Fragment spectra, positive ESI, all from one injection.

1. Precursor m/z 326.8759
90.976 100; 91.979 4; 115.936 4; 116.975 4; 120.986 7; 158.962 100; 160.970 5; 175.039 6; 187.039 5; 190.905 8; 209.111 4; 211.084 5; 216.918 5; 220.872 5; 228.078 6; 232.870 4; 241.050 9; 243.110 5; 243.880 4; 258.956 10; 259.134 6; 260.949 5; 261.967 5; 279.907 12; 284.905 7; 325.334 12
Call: Likely inorganic or metal-containing ion. Estimated probability 0.80. Observed at 14.2 min.

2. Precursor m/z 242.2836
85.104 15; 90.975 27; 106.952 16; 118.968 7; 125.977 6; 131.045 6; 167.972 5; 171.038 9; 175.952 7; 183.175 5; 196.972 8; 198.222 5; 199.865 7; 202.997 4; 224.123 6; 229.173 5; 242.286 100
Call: Best ion formula, uncertain: C16H36N+. Observed at 14.2 min.

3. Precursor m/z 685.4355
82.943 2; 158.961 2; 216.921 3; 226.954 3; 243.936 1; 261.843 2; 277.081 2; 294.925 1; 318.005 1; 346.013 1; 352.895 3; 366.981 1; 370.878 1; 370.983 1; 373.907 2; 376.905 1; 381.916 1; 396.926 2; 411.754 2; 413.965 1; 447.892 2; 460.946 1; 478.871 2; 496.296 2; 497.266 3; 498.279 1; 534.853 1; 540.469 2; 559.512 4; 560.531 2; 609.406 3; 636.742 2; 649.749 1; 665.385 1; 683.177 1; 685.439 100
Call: The ion is C42H63NaO4P+. Another ion of the same compound would help confirm this. Observed at 14.3 min.

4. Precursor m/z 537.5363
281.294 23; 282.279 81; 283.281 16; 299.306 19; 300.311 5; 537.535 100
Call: Tentatively N-[2-(hexadecanoylamino)ethyl]hexadecanamide, CCCCCCCCCCCCCCCC(=O)NCCNC(=O)CCCCCCCCCCCCCCC or a related isomer (C34H68N2O2, [M+H]+). Class: Fatty Acyls. Estimated probability 0.68. Observed at 14.3 min.
Peak assignments: 537.535 C34H69N2O2+ (precursor); 299.306 C18H39N2O+; 282.279 C18H36NO+; 281.294 C18H37N2+
Possible structures for C34H68N2O2 [M+H]+ (probability): N-[2-(hexadecanoylamino)ethyl]hexadecanamide, CCCCCCCCCCCCCCCC(=O)NCCNC(=O)CCCCCCCCCCCCCCC (0.68); not listed (0.32)

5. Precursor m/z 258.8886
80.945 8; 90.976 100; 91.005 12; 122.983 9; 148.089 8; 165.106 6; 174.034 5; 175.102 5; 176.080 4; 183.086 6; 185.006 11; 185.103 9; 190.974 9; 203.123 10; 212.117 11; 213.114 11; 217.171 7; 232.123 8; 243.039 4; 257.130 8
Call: Reads as salt cluster ion (CH5O4Cl2Na3K+). This scan alone may not settle the call. Estimated probability 0.94. Observed at 14.3 min.

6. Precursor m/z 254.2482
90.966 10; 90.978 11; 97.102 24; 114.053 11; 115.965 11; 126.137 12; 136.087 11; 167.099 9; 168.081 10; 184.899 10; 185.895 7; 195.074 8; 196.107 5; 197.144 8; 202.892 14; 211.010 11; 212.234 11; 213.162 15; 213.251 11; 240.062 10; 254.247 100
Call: The ion is C16H32NO+. This scan alone may not settle the call. Observed at 14.4 min.

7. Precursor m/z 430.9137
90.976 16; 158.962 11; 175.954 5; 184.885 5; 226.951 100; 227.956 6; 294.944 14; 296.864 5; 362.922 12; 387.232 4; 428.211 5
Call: Likely inorganic or metal-containing ion. Estimated probability 0.80. Observed at 14.4 min.

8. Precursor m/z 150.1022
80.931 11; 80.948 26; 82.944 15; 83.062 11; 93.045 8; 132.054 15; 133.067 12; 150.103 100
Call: Best ion formula, uncertain: C8H12N3+. This scan alone may not settle the call. Observed at 14.4 min.

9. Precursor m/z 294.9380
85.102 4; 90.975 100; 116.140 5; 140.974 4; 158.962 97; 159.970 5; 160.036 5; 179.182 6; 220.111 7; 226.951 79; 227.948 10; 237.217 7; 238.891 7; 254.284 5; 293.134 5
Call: Likely inorganic or metal-containing ion. Estimated probability 0.80. Observed at 14.4 min.

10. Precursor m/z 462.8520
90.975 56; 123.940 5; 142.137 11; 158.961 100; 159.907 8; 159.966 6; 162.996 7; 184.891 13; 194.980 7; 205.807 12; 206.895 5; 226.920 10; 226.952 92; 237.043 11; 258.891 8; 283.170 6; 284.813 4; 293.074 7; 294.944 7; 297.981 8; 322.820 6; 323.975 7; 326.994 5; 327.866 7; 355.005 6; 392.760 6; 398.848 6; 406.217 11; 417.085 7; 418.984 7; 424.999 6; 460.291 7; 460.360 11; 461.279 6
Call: Likely inorganic or metal-containing ion. Estimated probability 0.80. Observed at 14.4 min.

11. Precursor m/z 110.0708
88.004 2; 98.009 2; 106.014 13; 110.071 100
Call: Best ion formula, uncertain: C5H8N3+. This scan alone may not settle the call. Observed at 14.5 min.

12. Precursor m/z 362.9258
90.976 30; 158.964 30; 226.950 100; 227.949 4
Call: Likely inorganic or metal-containing ion. Estimated probability 0.80. Observed at 14.6 min.

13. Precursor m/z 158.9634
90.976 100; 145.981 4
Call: Reads as salt cluster ion (C2H2O4Na3+). This scan alone may not settle the call. Estimated probability 0.93. Observed at 14.6 min.

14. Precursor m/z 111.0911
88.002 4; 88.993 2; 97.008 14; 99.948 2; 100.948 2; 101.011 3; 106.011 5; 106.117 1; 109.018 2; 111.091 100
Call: Best ion formula, uncertain: C6H11N2+. Observed at 14.6 min.

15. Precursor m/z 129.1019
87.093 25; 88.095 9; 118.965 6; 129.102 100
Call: Ion C6H13N2O+, likely [M+H]+ of C6H12N2O; structure open. This scan alone may not settle the call. Estimated probability 0.91. Observed at 14.6 min.
Peak assignments: 129.102 C6H13N2O+ (precursor); 87.093 C4H11N2+ loss of C2H2O
Possible structures for C6H12N2O [M+H]+ (probability): 1-Acetylpiperazine, CC(=O)N1CCNCC1 (0.13); not listed (0.87)

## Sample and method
Source: Citrus sinensis
Acquired on: maXis 4G
Preparation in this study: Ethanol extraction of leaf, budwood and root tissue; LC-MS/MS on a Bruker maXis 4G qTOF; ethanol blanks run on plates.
Genotype: rootstock Swingle
Material: Leaf
Extract: ethanol
Setting: orchard grove
Strain: Valencia scion
Disease rating: 3
Dataset: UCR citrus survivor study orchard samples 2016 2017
